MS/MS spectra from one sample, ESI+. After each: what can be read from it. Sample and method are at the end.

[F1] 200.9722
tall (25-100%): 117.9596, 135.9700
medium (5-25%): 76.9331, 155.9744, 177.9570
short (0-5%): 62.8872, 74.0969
Likely inorganic or metal-containing ion. RT = 482 s

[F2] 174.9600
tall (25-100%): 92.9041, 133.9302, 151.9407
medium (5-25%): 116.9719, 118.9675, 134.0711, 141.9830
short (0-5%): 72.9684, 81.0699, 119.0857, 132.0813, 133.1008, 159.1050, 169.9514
Likely inorganic or metal-containing ion. RT = 483 s

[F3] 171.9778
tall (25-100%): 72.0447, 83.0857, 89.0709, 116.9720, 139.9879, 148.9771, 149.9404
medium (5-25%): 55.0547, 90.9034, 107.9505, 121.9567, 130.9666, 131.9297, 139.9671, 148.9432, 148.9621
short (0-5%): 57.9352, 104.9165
Likely inorganic or metal-containing ion. This scan alone may not settle the call. RT = 483 s

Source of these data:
Source: Mus musculus
Mass spectrometer: Q Exactive
Preparation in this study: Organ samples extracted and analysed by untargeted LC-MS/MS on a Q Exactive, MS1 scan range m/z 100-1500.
Sex: female
Study: ABX 3D Mouse Plates 22-28
Repository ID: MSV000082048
